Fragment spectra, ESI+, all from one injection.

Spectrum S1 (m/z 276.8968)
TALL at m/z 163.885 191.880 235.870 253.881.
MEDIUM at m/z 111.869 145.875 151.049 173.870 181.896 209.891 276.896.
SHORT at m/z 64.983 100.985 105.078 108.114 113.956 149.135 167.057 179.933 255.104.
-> Likely inorganic or metal-containing ion. It comes off at 0.8 min.

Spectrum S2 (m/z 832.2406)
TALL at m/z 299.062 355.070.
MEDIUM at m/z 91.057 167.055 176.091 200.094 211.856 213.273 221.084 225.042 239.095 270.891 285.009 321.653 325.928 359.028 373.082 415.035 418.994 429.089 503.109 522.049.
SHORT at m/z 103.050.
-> Likely siloxane background ion. It comes off at 0.8 min.

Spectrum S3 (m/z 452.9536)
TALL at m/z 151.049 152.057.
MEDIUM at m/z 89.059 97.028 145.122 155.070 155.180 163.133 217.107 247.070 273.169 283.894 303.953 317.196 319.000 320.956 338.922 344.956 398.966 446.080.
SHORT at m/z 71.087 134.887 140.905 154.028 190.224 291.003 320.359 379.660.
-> By mass alone: 163.133 C8H19O3+, 155.070 C8H11O3+, 145.122 C8H17O2+, 97.028 C5H5O2+, 89.059 C4H9O2+. Often a marker: 89.059 (polyethylene glycol unit); isomers are possible. It comes off at 0.8 min.

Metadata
MS platform: Orbitrap Fusion Lumos
Study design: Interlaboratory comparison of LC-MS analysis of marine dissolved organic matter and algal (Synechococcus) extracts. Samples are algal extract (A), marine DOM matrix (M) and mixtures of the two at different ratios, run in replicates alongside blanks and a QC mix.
Run type: pooled QC
Method: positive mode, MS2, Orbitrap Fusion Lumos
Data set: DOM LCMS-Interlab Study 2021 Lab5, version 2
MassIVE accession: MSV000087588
